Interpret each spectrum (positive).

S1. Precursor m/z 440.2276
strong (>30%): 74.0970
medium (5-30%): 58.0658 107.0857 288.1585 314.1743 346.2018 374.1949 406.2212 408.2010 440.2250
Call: Ion formula probably C22H34NO8+. (p = 0.64). It comes off at 3.6 min.
Peaks:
  m/z 440.2250 precursor
  m/z 408.2010 C21H30NO7+ (loss of CH4O)
  m/z 374.1949 C18H30O8+•
  m/z 346.2018 C20H28NO4+ (loss of C2H6O4)
  m/z 107.0857 C8H11+
  m/z 74.0970 C4H12N+
  m/z 58.0658 C3H8N+

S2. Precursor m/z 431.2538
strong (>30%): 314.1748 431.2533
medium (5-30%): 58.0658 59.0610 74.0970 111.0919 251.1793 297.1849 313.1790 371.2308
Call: Ion formula probably C24H35N2O5+. Another ion of the same compound would help confirm this. (p = 0.55). It comes off at 3.7 min.
Peaks:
  m/z 431.2533 precursor
  m/z 314.1748 C19H24NO3+
  m/z 297.1849 C20H25O2+
  m/z 251.1793 C19H23+
  m/z 111.0919 C6H11N2+
  m/z 74.0970 C4H12N+
  m/z 59.0610 C2H7N2+
  m/z 58.0658 C3H8N+

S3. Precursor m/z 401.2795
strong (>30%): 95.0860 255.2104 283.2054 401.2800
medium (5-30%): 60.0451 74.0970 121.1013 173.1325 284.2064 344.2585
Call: Ion formula probably C24H37N2O3+. Another ion of the same compound would help confirm this. (p = 0.72). It comes off at 3.7 min.
Peaks:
  m/z 401.2800 precursor
  m/z 344.2585 C22H34NO2+ (loss of C2H3NO)
  m/z 283.2054 C20H27O+
  m/z 255.2104 C19H27+
  m/z 95.0860 C7H11+
  m/z 74.0970 C4H12N+
  m/z 60.0451 C2H6NO+

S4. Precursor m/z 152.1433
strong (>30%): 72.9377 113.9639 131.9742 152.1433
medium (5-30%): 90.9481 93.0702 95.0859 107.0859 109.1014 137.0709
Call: Ion formula probably C10H18N+. Much of the strong signal is not assigned to this ion. It comes off at 3.7 min.

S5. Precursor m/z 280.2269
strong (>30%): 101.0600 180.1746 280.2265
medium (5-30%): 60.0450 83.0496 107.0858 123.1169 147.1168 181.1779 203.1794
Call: Ion formula probably C17H30NO2+. This scan alone may not settle the call. (p = 0.90). It comes off at 3.7 min.
Chance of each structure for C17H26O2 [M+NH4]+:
  caryophyllenyl acetate, C=C1CCC(OC(C)=O)C(C)=CCC2C1CC2(C)C, p=16%
  something else, p=84%
Peaks:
  m/z 280.2265 precursor
  m/z 203.1794 C15H23+ (loss of C2H7NO2)
  m/z 180.1746 C12H22N+
  m/z 107.0858 C8H11+
  m/z 101.0600 C5H9O2+
  m/z 83.0496 C5H7O+
  m/z 60.0450 C2H6NO+

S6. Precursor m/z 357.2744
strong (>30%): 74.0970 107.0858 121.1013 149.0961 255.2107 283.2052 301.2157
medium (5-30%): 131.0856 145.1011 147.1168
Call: Ion formula probably C19H37N2O4+. Another ion of the same compound would help confirm this. (p = 0.70). It comes off at 3.6 min.
Peaks:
  m/z 149.0961 C10H13O+
  m/z 107.0858 C8H11+
  m/z 74.0970 C4H12N+

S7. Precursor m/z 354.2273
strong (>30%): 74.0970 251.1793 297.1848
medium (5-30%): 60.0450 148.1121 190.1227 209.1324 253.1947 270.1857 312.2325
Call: Ion formula probably C19H32NO5+. (p = 0.84). It comes off at 3.6 min.
Peaks:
  m/z 270.1857 C18H24NO+ (loss of CH8O4)
  m/z 209.1324 C16H17+
  m/z 190.1227 C12H16NO+
  m/z 148.1121 C10H14N+
  m/z 74.0970 C4H12N+
  m/z 60.0450 C2H6NO+

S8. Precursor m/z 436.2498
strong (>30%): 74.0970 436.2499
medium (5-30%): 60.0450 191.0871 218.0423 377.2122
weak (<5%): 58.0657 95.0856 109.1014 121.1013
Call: Fragments with one fitting formula: 109.1014 C8H13+, 95.0856 C7H11+. It comes off at 3.6 min.

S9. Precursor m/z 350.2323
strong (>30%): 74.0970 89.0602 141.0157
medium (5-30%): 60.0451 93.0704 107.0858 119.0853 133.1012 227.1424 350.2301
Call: Ion formula C20H32NO4+; adduct and structure open. (p = 1.00). It comes off at 3.6 min.
Peaks:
  m/z 350.2301 precursor
  m/z 119.0853 C9H11+
  m/z 107.0858 C8H11+
  m/z 93.0704 C7H9+

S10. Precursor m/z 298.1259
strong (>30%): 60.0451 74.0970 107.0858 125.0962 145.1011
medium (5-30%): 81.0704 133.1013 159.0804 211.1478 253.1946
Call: Fragments with one fitting formula: 125.0962 C8H13O+, 107.0858 C8H11+. It comes off at 3.7 min.

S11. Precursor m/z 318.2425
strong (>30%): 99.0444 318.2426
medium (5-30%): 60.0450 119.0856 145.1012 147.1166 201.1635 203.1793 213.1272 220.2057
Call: Ranked ion formulas (unconfirmed): C20H32NO2+ (score 0.84, explains 83%). Top candidate: [M+H]+ of C20H31NO2. Assuming C20H32NO2+: main product ions: 220.2057 C15H26N+, 203.1793 C15H23+, 201.1635 C15H21+, 119.0856 C9H11+, 99.0444 C5H7O2+, 60.0450 C2H6NO+. It comes off at 3.6 min.

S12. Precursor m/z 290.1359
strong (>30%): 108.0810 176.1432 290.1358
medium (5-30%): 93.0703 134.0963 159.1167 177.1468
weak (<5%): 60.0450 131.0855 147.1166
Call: Fragments with one fitting formula: 134.0963 C9H12N+, 108.0810 C7H10N+, 93.0703 C7H9+. Ranked ion formulas (unconfirmed): C14H21NNaO4+ (score 0.08, explains 75%). It comes off at 3.6 min.

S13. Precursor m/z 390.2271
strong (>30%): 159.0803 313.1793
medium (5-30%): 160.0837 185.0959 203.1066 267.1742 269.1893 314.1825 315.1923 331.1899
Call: Likely formula C22H28O5 ([M+NH4]+, ion C22H32NO5+). (p = 0.82). It comes off at 3.6 min.
Chance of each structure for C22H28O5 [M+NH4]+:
  CC(=O)OC(C)(C)c1ccc2c(c1)C(=O)CC1C(C)(C(=O)O)CCCC21C, p=37%
  C=C1C(=O)C23CCC1CC2C12CCCC(C)(COC1=O)C2CC3OC(C)=O, p=6%
  something else, p=57%
Peaks:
  m/z 331.1899 C20H27O4+ (loss of C2H5NO)
  m/z 313.1793 C20H25O3+ (loss of C2H7NO2)
  m/z 269.1893 C19H25O+
  m/z 267.1742 C19H23O+
  m/z 203.1066 C13H15O2+
  m/z 185.0959 C13H13O+
  m/z 159.0803 C11H11O+

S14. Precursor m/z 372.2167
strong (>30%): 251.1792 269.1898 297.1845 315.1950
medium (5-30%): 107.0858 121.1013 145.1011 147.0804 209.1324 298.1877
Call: Ion formula probably C22H30NO4+. (p = 0.79). It comes off at 3.6 min.
Peaks:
  m/z 315.1950 C20H27O3+ (loss of C2H3NO)
  m/z 297.1845 C20H25O2+ (loss of C2H5NO2)
  m/z 269.1898 C19H25O+
  m/z 251.1792 C19H23+
  m/z 209.1324 C16H17+
  m/z 147.0804 C10H11O+
  m/z 107.0858 C8H11+

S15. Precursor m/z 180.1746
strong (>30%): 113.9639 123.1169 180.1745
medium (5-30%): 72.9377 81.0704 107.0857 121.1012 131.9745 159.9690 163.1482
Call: Ion formula probably C12H22N+. (p = 0.86). It comes off at 3.6 min.
Peaks:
  m/z 180.1745 precursor
  m/z 163.1482 C12H19+ (loss of NH3)
  m/z 107.0857 C8H11+ (loss of C4H11N)
  m/z 81.0704 C6H9+ (loss of C6H13N)

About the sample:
Source given for the study: environmental samples
MS platform: Q Exactive HF
Preparation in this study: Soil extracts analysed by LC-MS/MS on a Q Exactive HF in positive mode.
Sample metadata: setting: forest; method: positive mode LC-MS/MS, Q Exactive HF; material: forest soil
Study: Tuebingen Forest Soil Meta-Metabolome
